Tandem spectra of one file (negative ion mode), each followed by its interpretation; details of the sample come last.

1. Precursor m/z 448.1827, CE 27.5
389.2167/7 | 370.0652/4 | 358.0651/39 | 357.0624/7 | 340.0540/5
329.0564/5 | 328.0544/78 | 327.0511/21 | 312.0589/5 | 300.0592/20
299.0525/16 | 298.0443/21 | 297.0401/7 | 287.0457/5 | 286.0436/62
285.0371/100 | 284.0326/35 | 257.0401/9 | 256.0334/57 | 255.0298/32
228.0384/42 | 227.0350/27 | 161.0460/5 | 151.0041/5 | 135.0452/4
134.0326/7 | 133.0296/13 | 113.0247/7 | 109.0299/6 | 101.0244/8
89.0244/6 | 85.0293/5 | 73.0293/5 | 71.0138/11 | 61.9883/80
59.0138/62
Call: Low-mass fragments fit 161.0460 C6H9O5-, 113.0247 C5H5O3-, 109.0299 C6H5O2-, 101.0244 C4H5O3-, 89.0244 C3H5O3-, 85.0293 C4H5O2-, 71.0138 C3H3O2-, 59.0138 C2H3O2-.

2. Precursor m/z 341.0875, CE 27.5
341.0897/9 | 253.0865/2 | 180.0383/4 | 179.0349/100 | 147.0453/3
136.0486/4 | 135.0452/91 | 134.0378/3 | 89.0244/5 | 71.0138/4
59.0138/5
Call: [M-H]- of C15H18O9; probably Caffeic acid 3-glucoside, O=C(O)C=Cc1ccc(O)c(OC2OC(CO)C(O)C(O)C2O)c1 or a near isomer. Likely class: Organooxygen compounds.
Possible structures for C15H18O9 [M-H]- (probability): Glucocaffeic acid, O=C(O)C=Cc1ccc(OC2OC(CO)C(O)C(O)C2O)c(O)c1, p=0.10; Caffeic acid hexoside, O=C(C=Cc1ccc(O)c(O)c1)OC1OC(CO)C(O)C(O)C1O, p=0.10; Caffeic acid 3-glucoside, O=C(O)C=Cc1ccc(O)c(OC2OC(CO)C(O)C(O)C2O)c1, p=0.06; something else, p=0.74
Assigned peaks: m/z 59.0138 C2H3O2-; m/z 71.0138 C3H3O2-; m/z 89.0244 C3H5O3-; m/z 135.0452 C8H7O2-; m/z 179.0349 C9H7O4-; m/z 341.0897 C15H17O9- precursor

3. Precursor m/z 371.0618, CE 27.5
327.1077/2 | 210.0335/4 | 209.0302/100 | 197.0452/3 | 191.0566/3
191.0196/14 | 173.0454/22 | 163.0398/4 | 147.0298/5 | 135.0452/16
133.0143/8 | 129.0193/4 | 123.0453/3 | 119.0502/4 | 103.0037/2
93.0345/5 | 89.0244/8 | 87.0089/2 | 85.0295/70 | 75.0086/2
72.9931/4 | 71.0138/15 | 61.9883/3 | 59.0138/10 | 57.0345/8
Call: Tentatively 2-O-caffeoylglucaric acid, O=C(C=Cc1ccc(O)c(O)c1)OC(C(=O)O)C(O)C(O)C(O)C(=O)O (C15H16O11, [M-H]-).
Possible structures for C15H16O11 [M-H]- (probability): 2-O-caffeoylglucaric acid, O=C(C=Cc1ccc(O)c(O)c1)OC(C(=O)O)C(O)C(O)C(O)C(=O)O, p=0.64; O=C(C=Cc1ccc(O)c(O)c1)OC(=O)C(O)C(O)C(O)C(O)C(=O)O, p=0.07; something else, p=0.29
Assigned peaks: m/z 57.0345 C3H5O-; m/z 59.0138 C2H3O2-; m/z 71.0138 C3H3O2-; m/z 85.0295 C4H5O2-; m/z 89.0244 C3H5O3-; m/z 93.0345 C6H5O-; m/z 129.0193 C5H5O4-; m/z 133.0143 C4H5O5-; m/z 135.0452 C8H7O2-; m/z 147.0298 C5H7O5-; m/z 163.0398 C9H7O3-; m/z 173.0454 C7H9O5-; m/z 191.0196 C6H7O7-; m/z 209.0302 C6H9O8-

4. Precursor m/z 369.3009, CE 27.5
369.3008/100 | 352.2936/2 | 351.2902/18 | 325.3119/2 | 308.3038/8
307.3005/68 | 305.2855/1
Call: [M-H]- of C22H42O4; probably Docosanedioate, O=C(O)CCCCCCCCCCCCCCCCCCCCC(=O)O or a near isomer.
Possible structures for C22H42O4 [M-H]- (probability): Docosanedioate, O=C(O)CCCCCCCCCCCCCCCCCCCCC(=O)O, p=0.75; something else, p=0.25
Assigned peaks: m/z 307.3005 C21H39O- (loss of CH2O3); m/z 351.2902 C22H39O3- (loss of H2O); m/z 369.3008 C22H41O4- precursor

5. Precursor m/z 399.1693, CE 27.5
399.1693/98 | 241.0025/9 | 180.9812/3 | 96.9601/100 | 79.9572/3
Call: Ion C16H31O9S-, likely [M-H]- of C16H32O9S; structure open.
Possible structures for C16H32O9S [M-H]- (probability): CCCCCCCCCCOC1OC(COS(=O)(=O)O)C(O)C(O)C1O (in silico), p=0.13; CCCCCCCCCCOC1OC(CO)C(OS(=O)(=O)O)C(O)C1O (in silico), p=0.07; something else, p=0.80
Assigned peaks: m/z 96.9601 HO4S-; m/z 241.0025 C6H9O8S-; m/z 399.1693 C16H31O9S- precursor

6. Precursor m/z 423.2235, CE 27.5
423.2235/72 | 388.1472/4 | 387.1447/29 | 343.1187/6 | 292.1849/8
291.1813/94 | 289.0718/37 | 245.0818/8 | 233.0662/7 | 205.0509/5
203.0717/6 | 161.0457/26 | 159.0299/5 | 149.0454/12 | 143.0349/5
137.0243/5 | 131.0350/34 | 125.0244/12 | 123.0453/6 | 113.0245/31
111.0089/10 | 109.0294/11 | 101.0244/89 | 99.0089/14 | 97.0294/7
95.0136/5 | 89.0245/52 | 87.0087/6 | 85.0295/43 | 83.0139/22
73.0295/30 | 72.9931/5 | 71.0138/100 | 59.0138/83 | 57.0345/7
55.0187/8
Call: Tentatively CCCCCCCCOC1OC(COC2OCC(O)C(O)C2O)C(O)C(O)C1O or a related isomer (C19H36O10, [M-H]-).
Assigned peaks: m/z 55.0187 C3H3O-; m/z 57.0345 C3H5O-; m/z 59.0138 C2H3O2-; m/z 71.0138 C3H3O2-; m/z 72.9931 C2HO3-; m/z 73.0295 C3H5O2-; m/z 83.0139 C4H3O2-; m/z 85.0295 C4H5O2-; m/z 87.0087 C3H3O3-; m/z 89.0245 C3H5O3-; m/z 95.0136 C5H3O2-; m/z 97.0294 C5H5O2-; m/z 99.0089 C4H3O3-; m/z 101.0244 C4H5O3-; m/z 109.0294 C6H5O2-; m/z 111.0089 C5H3O3-; m/z 113.0245 C5H5O3-; m/z 123.0453 C7H7O2-; m/z 125.0244 C6H5O3-; m/z 131.0350 C5H7O4-; m/z 137.0243 C7H5O3-; m/z 143.0349 C6H7O4-; m/z 149.0454 C5H9O5-; m/z 159.0299 C6H7O5-; m/z 161.0457 C6H9O5-; m/z 203.0717 C12H11O3-; m/z 205.0509 C11H9O4-; m/z 233.0662 C9H13O7-; m/z 291.1813 C14H27O6-; m/z 423.2235 C19H35O10- precursor

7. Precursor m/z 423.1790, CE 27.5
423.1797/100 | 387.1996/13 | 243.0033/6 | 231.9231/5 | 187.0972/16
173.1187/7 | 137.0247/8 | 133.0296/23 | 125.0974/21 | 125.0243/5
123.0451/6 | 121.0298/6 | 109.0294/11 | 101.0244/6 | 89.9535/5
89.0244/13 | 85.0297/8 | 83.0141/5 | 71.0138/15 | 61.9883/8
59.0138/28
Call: Low-mass fragments fit 173.1187 C9H17O3-, 125.0974 C8H13O-, 125.0243 C6H5O3-, 123.0451 C7H7O2-, 109.0294 C6H5O2-, 101.0244 C4H5O3-, 89.0244 C3H5O3-, 85.0297 C4H5O2-, 83.0141 C4H3O2-, 71.0138 C3H3O2-, 59.0138 C2H3O2-. Commonly read as 89.0244 (lactate), though other structures fit.

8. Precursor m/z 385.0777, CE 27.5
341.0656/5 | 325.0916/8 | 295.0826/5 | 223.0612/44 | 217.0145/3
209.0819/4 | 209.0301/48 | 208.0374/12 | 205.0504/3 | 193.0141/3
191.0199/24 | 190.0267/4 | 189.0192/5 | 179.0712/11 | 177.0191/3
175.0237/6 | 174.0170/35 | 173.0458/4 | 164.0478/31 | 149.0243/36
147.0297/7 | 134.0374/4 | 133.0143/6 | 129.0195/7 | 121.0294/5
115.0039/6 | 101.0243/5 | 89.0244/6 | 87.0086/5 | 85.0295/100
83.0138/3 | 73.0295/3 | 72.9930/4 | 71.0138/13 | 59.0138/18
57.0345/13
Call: Likely O-Feruloylgalactaric acid, COc1cc(C=CC(=O)OC(C(=O)O)C(O)C(O)C(O)C(=O)O)ccc1O (C16H18O11, [M-H]-).
Possible structures for C16H18O11 [M-H]- (probability): O-Feruloylgalactaric acid, COc1cc(C=CC(=O)OC(C(=O)O)C(O)C(O)C(O)C(=O)O)ccc1O, p=0.81; something else, p=0.19
Assigned peaks: m/z 57.0345 C3H5O-; m/z 59.0138 C2H3O2- acetate or sugar cross-ring ion; m/z 71.0138 C3H3O2-; m/z 72.9930 C2HO3-; m/z 85.0295 C4H5O2-; m/z 87.0086 C3H3O3-; m/z 89.0244 C3H5O3-; m/z 101.0243 C4H5O3-; m/z 115.0039 C4H3O4-; m/z 121.0294 C7H5O2- from *c1ccc(O)c(OC)c1; m/z 129.0195 C5H5O4-; m/z 133.0143 C4H5O5- from *C(O)C(O)C(O)C(=O)O; m/z 147.0297 C5H7O5-; m/z 149.0243 C8H5O3-; m/z 164.0478 C9H8O3-•; m/z 174.0170 C6H6O6-•; m/z 179.0712 C10H11O3-; m/z 191.0199 C6H7O7- from *C(C(=O)O)C(O)C(O)C(O)C(=O)O; m/z 208.0374 C10H8O5-•; m/z 209.0301 C6H9O8- from *OC(C(=O)O)C(O)C(O)C(O)C(=O)O; m/z 223.0612 C11H11O5-; m/z 295.0826 C14H15O7- (loss of C2H2O4)

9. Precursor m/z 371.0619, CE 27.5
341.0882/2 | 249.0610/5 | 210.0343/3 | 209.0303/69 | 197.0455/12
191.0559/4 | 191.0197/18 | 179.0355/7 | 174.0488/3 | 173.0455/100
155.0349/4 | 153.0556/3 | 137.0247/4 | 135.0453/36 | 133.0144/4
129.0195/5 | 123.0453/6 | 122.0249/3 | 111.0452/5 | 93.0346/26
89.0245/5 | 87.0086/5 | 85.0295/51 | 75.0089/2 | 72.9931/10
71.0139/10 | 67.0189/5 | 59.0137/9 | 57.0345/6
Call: Tentatively 2-O-caffeoylglucaric acid, O=C(C=Cc1ccc(O)c(O)c1)OC(C(=O)O)C(O)C(O)C(O)C(=O)O or a related isomer (C15H16O11, [M-H]-). Likely class: Organooxygen compounds.
Possible structures for C15H16O11 [M-H]- (probability): 2-O-caffeoylglucaric acid, O=C(C=Cc1ccc(O)c(O)c1)OC(C(=O)O)C(O)C(O)C(O)C(=O)O, p=0.40; O=C(C=Cc1ccc(O)c(O)c1)OC(=O)C(O)C(O)C(O)C(O)C(=O)O, p=0.07; something else, p=0.53
Assigned peaks: m/z 57.0345 C3H5O-; m/z 59.0137 C2H3O2-; m/z 67.0189 C4H3O-; m/z 71.0139 C3H3O2-; m/z 72.9931 C2HO3-; m/z 85.0295 C4H5O2-; m/z 87.0086 C3H3O3-; m/z 89.0245 C3H5O3-; m/z 93.0346 C6H5O-; m/z 111.0452 C6H7O2-; m/z 123.0453 C7H7O2-; m/z 129.0195 C5H5O4-; m/z 135.0453 C8H7O2-; m/z 137.0247 C7H5O3-; m/z 155.0349 C7H7O4-; m/z 173.0455 C7H9O5-; m/z 179.0355 C9H7O4-; m/z 191.0197 C6H7O7-; m/z 197.0455 C9H9O5-; m/z 209.0303 C6H9O8-

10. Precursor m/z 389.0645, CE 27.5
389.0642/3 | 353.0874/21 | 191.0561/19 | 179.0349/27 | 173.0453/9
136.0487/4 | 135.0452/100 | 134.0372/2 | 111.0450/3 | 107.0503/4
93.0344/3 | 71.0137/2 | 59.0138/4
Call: [M+Cl]- of C16H18O9; probably Chlorogenic Acid, O=C(C=Cc1ccc(O)c(O)c1)OC1CC(O)(C(=O)O)CC(O)C1O or a near isomer. Likely class: Organooxygen compounds.
Possible structures for C16H18O9 [M+Cl]- (probability): Chlorogenic Acid, O=C(C=Cc1ccc(O)c(O)c1)OC1CC(O)(C(=O)O)CC(O)C1O, p=0.33; Cryptochlorogenic acid, O=C(C=Cc1ccc(O)c(O)c1)OC1C(O)CC(O)(C(=O)O)CC1O, p=0.10; 1-Caffeoylquinic acid, O=C(C=Cc1ccc(O)c(O)c1)OC1(C(=O)O)CC(O)C(O)C(O)C1, p=0.08; something else, p=0.49
Assigned peaks: m/z 107.0503 C7H7O-; m/z 135.0452 C8H7O2-; m/z 173.0453 C7H9O5-; m/z 179.0349 C9H7O4-; m/z 191.0561 C7H11O6-; m/z 353.0874 C16H17O9- (loss of HCl); m/z 389.0642 C16H18ClO9- precursor

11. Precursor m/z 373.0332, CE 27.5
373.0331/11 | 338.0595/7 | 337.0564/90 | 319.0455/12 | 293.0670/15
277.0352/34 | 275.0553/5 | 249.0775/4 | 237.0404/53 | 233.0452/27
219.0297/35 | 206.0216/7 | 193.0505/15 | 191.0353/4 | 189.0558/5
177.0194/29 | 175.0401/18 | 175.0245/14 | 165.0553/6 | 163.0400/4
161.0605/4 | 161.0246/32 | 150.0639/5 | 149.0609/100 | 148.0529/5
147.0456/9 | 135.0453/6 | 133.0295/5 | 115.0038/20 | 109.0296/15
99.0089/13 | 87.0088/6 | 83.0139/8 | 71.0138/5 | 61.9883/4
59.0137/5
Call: Ion C15H14ClO9-, likely [M+Cl]- of C15H14O9; structure open.
Possible structures for C15H14O9 [M+Cl]- (probability): O=C1CC(c2ccc(O)c(O)c2)C2(O1)C(=O)OC1C(O)COC12O (in silico), p=0.07; O=C1CC(c2cc(O)cc(O)c2)C2(O1)C(=O)OC1C(O)COC12O, p=0.06; O=C1CC(c2ccc(O)c(O)c2)C2(O1)C(=O)OC(C(O)CO)C2=O (in silico), p=0.04; something else, p=0.83
Assigned peaks: m/z 59.0137 C2H3O2-; m/z 71.0138 C3H3O2-; m/z 83.0139 C4H3O2-; m/z 87.0088 C3H3O3-; m/z 99.0089 C4H3O3-; m/z 109.0296 C6H5O2-; m/z 115.0038 C4H3O4-; m/z 133.0295 C8H5O2-; m/z 135.0453 C8H7O2-; m/z 147.0456 C9H7O2-; m/z 149.0609 C9H9O2-; m/z 161.0246 C9H5O3-; m/z 163.0400 C9H7O3-; m/z 165.0553 C9H9O3-; m/z 175.0245 C6H7O6-; m/z 175.0401 C10H7O3-; m/z 177.0194 C9H5O4-; m/z 189.0558 C11H9O3-; m/z 193.0505 C10H9O4-; m/z 219.0297 C11H7O5-; m/z 233.0452 C12H9O5-; m/z 237.0404 C11H9O6-; m/z 277.0352 C13H9O7- (loss of C2H5ClO2); m/z 293.0670 C14H13O7- (loss of CHClO2); m/z 319.0455 C15H11O8- (loss of H3ClO); m/z 337.0564 C15H13O9- (loss of HCl); m/z 373.0331 C15H14ClO9- precursor

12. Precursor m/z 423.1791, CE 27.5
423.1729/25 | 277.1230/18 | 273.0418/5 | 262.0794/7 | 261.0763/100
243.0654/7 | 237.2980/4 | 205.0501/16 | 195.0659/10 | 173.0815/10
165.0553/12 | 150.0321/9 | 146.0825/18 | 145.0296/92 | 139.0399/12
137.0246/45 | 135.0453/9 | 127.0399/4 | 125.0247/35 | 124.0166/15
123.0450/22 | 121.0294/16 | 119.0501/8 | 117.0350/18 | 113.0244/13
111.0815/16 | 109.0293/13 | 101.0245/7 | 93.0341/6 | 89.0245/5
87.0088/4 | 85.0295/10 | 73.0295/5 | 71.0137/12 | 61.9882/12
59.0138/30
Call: Low-mass fragments fit 146.0825 C6H12NO3-, 139.0399 C7H7O3-, 125.0247 C6H5O3-, 123.0450 C7H7O2-, 121.0294 C7H5O2-, 119.0501 C8H7O-, 113.0244 C5H5O3-, 111.0815 C7H11O-, 109.0293 C6H5O2-, 101.0245 C4H5O3-, 85.0295 C4H5O2-, 71.0137 C3H3O2-, 59.0138 C2H3O2-.

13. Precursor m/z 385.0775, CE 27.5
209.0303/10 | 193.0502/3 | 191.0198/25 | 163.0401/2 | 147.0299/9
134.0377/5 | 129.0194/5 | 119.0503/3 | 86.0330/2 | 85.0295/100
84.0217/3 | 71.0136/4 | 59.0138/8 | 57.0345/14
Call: Likely O-Feruloylgalactaric acid, COc1cc(C=CC(=O)OC(C(=O)O)C(O)C(O)C(O)C(=O)O)ccc1O (C16H18O11, [M-H]-).
Possible structures for C16H18O11 [M-H]- (probability): O-Feruloylgalactaric acid, COc1cc(C=CC(=O)OC(C(=O)O)C(O)C(O)C(O)C(=O)O)ccc1O, p=0.82; something else, p=0.18
Assigned peaks: m/z 57.0345 C3H5O-; m/z 59.0138 C2H3O2- acetate or sugar cross-ring ion; m/z 85.0295 C4H5O2-; m/z 129.0194 C5H5O4-; m/z 147.0299 C5H7O5-; m/z 191.0198 C6H7O7- from *C(C(=O)O)C(O)C(O)C(O)C(=O)O; m/z 209.0303 C6H9O8- from *OC(C(=O)O)C(O)C(O)C(O)C(=O)O

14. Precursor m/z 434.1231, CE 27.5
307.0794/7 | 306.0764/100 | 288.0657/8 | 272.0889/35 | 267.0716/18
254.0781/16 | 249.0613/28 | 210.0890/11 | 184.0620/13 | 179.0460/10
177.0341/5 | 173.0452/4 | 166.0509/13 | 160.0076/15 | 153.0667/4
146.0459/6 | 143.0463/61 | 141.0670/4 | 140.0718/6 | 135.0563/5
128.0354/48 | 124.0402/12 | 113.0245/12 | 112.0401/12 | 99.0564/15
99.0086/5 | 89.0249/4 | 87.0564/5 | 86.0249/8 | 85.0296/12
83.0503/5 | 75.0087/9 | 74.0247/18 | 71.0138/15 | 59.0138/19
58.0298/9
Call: Low-mass fragments fit 166.0509 C8H8NO3-, 146.0459 C5H8NO4-, 143.0463 C5H7N2O3-, 140.0718 C7H10NO2-, 135.0563 C7H7N2O-, 128.0354 C5H6NO3-, 124.0402 C6H6NO2-, 113.0245 C5H5O3-, 112.0401 C5H6NO2-, 99.0564 C4H7N2O-, 87.0564 C3H7N2O-, 86.0249 C3H4NO2-, 85.0296 C4H5O2-, 75.0087 C2H3O3-, 74.0247 C2H4NO2-, 71.0138 C3H3O2-, 59.0138 C2H3O2-, 58.0298 C2H4NO-. Commonly read as 74.0247 (glycinate), though other structures fit.

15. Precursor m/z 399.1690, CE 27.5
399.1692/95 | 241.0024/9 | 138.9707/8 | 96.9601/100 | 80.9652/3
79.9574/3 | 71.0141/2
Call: Ion C16H31O9S-, likely [M-H]- of C16H32O9S; structure open.
Possible structures for C16H32O9S [M-H]- (probability): CCCCCCCCCCOC1OC(COS(=O)(=O)O)C(O)C(O)C1O (in silico), p=0.13; CCCCCCCCCCOC1OC(CO)C(OS(=O)(=O)O)C(O)C1O (in silico), p=0.07; something else, p=0.80
Assigned peaks: m/z 96.9601 HO4S-; m/z 138.9707 C2H3O5S-; m/z 241.0024 C6H9O8S-; m/z 399.1692 C16H31O9S- precursor

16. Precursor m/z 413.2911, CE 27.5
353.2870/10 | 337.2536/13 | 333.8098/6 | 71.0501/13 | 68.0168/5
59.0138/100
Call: Ion C23H41O6-, likely [M-H]- of C23H42O6; structure open.
Assigned peaks: m/z 59.0138 C2H3O2-; m/z 71.0501 C4H7O-

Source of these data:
Source given for the study: Tamarindus indica
Acquired on: Q Exactive
Project: Reference metabolome of Tamarindus indica, several tissues, redundant spectra removed
